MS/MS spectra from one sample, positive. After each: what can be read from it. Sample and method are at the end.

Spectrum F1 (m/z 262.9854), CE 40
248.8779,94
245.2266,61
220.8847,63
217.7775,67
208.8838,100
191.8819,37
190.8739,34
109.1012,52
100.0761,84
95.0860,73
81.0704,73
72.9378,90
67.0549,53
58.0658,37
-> By mass alone: 58.0658 C3H8N+. Formula: undetermined. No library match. The spectrum may be mixed. Observed at 49 s.

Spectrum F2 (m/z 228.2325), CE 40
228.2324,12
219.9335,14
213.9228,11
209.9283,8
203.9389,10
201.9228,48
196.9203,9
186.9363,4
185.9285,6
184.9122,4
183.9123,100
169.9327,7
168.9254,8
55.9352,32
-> Reads as inorganic or metal-containing ion. Estimated probability 0.80. The spectrum may be mixed. Observed at 49 s.

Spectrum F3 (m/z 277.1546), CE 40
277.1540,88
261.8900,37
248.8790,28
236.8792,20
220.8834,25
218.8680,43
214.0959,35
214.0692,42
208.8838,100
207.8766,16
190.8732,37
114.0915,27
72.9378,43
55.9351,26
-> Formula: undetermined. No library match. The spectrum may be mixed. Observed at 49 s.

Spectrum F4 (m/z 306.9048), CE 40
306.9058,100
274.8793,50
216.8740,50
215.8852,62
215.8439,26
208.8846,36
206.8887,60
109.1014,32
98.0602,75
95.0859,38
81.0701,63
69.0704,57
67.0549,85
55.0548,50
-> Mass differences fit CH4O to 274.8793. By mass alone: 95.0859 C7H11+, 81.0701 C6H9+, 69.0704 C5H9+, 67.0549 C5H7+, 55.0548 C4H7+. Formula: undetermined. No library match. The spectrum may be mixed. Observed at 50 s.

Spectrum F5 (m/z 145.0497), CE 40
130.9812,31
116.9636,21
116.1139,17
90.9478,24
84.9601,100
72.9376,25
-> Reads as inorganic or metal-containing ion. Estimated probability 0.80. The spectrum may be mixed. Observed at 50 s.

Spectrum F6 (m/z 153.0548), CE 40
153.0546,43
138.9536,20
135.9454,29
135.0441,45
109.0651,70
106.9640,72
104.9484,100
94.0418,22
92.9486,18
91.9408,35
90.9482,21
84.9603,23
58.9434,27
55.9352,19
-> Ion C8H9O3+, likely [M+H]+ of C8H8O3; structure open. Much of the strong signal is not assigned to this ion. The spectrum may be mixed. Observed at 50 s.

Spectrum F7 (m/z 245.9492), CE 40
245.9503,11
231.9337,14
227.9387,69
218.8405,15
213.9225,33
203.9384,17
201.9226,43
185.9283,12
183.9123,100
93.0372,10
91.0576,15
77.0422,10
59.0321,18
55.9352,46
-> Reads as inorganic or metal-containing ion. Estimated probability 0.80. The spectrum may be mixed. Observed at 50 s.

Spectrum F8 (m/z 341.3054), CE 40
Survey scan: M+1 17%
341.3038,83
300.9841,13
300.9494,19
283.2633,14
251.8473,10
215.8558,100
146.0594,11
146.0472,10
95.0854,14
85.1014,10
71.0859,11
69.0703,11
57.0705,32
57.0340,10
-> Tentative composition C21H41O3+. Observed at 50 s.

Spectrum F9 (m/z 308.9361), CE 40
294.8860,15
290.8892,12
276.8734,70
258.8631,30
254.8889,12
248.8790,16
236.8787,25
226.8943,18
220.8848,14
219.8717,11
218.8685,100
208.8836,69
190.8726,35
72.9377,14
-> Reads as inorganic or metal-containing ion. Estimated probability 0.80. The spectrum may be mixed. Observed at 50 s.

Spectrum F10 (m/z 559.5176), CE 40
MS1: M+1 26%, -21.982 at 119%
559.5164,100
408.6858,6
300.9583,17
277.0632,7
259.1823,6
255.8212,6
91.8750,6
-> The ion is C34H68N2NaO2+. This ion alone may not settle the call. Observed at 50 s.

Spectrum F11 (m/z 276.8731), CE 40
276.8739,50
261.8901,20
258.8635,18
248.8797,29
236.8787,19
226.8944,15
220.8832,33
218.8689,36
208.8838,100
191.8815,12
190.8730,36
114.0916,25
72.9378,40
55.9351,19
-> Reads as inorganic or metal-containing ion. Estimated probability 0.80. The spectrum may be mixed. Observed at 50 s.

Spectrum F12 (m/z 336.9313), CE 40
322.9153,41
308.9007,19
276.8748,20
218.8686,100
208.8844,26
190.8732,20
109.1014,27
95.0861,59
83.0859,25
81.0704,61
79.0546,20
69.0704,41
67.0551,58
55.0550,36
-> Likely iron adduct ion: Fe2C4H16NO7Cl+. Estimated probability 0.54. The spectrum may be mixed. Observed at 50 s.

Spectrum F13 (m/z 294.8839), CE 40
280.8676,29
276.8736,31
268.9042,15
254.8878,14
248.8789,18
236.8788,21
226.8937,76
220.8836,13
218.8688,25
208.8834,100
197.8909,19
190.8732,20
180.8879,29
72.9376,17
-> Reads as inorganic or metal-containing ion. Estimated probability 0.80. The spectrum may be mixed. Observed at 50 s.

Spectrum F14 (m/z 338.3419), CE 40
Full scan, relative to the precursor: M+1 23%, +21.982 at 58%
338.3420,100 C22H44NO+ precursor
321.3150,22 C22H41O+ loss of NH3
300.9491,16
219.8704,17
114.0922,19 C6H12NO+
97.1015,27 C7H13+
95.0861,39 C7H11+
93.0702,21 C7H9+
83.0863,22 C6H11+
81.0704,44 C6H9+
69.0705,29 C5H9+
67.0549,35 C5H7+
57.0707,48 C4H9+
55.0551,32 C4H7+
-> Tentatively the lipid FA 22:1 amide (C22H43NO, [M+H]+). Estimated probability 0.69. Observed at 50 s.

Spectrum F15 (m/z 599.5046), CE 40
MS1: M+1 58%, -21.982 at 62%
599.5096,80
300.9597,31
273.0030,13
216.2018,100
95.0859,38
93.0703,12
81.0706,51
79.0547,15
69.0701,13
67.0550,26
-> By mass alone: 95.0859 C7H11+, 93.0703 C7H9+, 81.0706 C6H9+, 79.0547 C6H7+, 69.0701 C5H9+, 67.0550 C5H7+. Formula: undetermined. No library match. Observed at 51 s.

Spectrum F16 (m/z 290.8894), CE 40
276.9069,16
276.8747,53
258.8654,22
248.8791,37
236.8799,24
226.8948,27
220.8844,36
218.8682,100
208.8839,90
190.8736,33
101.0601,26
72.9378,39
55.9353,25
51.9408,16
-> Reads as inorganic or metal-containing ion. Estimated probability 0.80. The spectrum may be mixed. Observed at 51 s.

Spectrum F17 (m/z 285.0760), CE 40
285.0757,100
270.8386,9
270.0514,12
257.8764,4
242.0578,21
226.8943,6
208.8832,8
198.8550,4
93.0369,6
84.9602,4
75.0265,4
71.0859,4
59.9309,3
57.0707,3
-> Tentatively Genkwanin, COc1cc(O)c2c(=O)cc(-c3ccc(O)cc3)oc2c1 or a related isomer (C16H12O5, [M+H]+). The spectrum may be mixed. Observed at 51 s.

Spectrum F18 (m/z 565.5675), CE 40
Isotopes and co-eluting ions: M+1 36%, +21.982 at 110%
565.5651,32 C36H73N2O2+ precursor
403.8202,11
327.3355,23
310.3097,97 C20H40NO+
309.3251,30
299.3057,26 C18H39N2O+
282.2790,100 C18H36NO+
281.2939,28
220.0611,48
-> Tentatively N-[2-(hexadecanoylamino)ethyl]octadecanamide, CCCCCCCCCCCCCCCCCC(=O)NCCNC(=O)CCCCCCCCCCCCCCC or a related isomer (C36H72N2O2, [M+H]+). A better scan would help confirm this. Estimated probability 0.60. Observed at 51 s.
Ranked candidates for C36H72N2O2 [M+H]+: N-[2-(hexadecanoylamino)ethyl]octadecanamide, CCCCCCCCCCCCCCCCCC(=O)NCCNC(=O)CCCCCCCCCCCCCCC, p=60%; something else, p=40%

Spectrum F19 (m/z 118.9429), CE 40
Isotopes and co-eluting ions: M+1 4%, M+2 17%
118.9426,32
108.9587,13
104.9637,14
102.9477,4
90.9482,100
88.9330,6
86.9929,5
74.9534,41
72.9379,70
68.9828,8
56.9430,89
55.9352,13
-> Reads as inorganic or metal-containing ion. Estimated probability 0.80. Observed at 51 s.

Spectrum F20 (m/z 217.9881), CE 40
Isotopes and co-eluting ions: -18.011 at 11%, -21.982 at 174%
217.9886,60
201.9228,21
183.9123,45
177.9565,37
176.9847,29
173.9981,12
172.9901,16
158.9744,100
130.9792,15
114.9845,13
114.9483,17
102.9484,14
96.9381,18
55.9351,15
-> Reads as inorganic or metal-containing ion. Estimated probability 0.80. Observed at 51 s.

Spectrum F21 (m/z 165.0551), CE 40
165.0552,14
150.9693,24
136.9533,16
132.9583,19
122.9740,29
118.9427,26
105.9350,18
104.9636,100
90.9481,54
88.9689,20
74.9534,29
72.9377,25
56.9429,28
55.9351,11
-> Reads as inorganic or metal-containing ion. Estimated probability 0.80. The spectrum may be mixed. Observed at 51 s.

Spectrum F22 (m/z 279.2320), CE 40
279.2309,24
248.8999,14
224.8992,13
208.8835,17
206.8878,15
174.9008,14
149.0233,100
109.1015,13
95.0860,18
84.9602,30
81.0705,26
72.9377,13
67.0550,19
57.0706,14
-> Tentative composition C18H31O2+. Much of the strong signal is not assigned to this ion. The spectrum may be mixed. Observed at 51 s.

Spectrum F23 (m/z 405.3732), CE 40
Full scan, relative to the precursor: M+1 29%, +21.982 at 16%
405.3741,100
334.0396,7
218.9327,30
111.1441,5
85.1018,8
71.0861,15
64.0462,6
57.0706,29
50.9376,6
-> Tentative composition C27H49O2+. Observed at 51 s.

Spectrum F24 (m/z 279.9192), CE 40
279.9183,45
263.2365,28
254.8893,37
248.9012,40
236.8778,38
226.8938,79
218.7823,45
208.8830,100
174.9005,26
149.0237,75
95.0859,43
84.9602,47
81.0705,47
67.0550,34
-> By mass alone: 67.0550 C5H7+. Formula: undetermined. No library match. The spectrum may be mixed. Observed at 52 s.

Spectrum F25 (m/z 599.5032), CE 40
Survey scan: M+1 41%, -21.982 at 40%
599.5077,100 C39H67O4+ precursor
497.9974,13
300.9673,22
297.8408,13
263.2372,15 C18H31O+
218.9081,77
177.9762,13
170.8025,13
109.1018,15 C8H13+
95.0861,44 C7H11+
93.0703,18 C7H9+
81.0706,59 C6H9+
79.0548,15 C6H7+
67.0551,51 C5H7+
-> Tentative composition C39H67O4+. Class: Glycerolipids. Estimated probability 0.76. Observed at 52 s.

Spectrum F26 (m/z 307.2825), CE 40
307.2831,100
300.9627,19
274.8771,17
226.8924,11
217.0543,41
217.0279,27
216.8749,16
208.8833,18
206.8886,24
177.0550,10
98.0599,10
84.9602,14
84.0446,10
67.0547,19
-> Tentative composition C20H36NO+. The selected precursor is its M+1 isotope peak. The spectrum may be mixed. Observed at 52 s.

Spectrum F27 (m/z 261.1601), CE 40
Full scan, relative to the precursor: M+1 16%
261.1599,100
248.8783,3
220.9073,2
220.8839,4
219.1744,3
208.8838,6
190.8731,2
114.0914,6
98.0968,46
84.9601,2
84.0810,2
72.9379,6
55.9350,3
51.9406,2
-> Candidate ion formulas, none certain: C15H21N2O2+, score 0.76. The first would be C15H20N2O2 as [M+H]+. Under C15H21N2O2+: main product ions: 114.0914 C6H12NO+, 98.0968 C6H12N+, 84.0810 C5H10N+. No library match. Observed at 52 s.

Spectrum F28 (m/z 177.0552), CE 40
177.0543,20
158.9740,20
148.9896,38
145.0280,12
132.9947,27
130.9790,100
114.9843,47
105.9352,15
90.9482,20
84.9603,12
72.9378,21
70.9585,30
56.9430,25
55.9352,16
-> Tentative composition C10H9O3+. May be an in-source fragment. Much of the strong signal is not assigned to this ion. The spectrum may be mixed. Observed at 53 s.

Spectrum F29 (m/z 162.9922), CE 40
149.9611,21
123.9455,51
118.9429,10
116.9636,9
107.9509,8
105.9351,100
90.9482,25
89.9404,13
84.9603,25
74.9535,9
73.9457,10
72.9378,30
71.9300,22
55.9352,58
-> Reads as inorganic or metal-containing ion. Estimated probability 0.80. The spectrum may be mixed. Observed at 53 s.

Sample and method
Sample origin: Triticum aestivum
Acquired on: Thermo Q Exactive HF-X Orbitrap
Sample metadata: material: grain; strain: Zhengmai 7698; method: positive polarity, C18; extract: 80% methanol; chromatography: Reversed phase; Thermo Hypersil GOLD C18 (100 x 2.1mm, 1.9um); cultivar: ZM7698
Title: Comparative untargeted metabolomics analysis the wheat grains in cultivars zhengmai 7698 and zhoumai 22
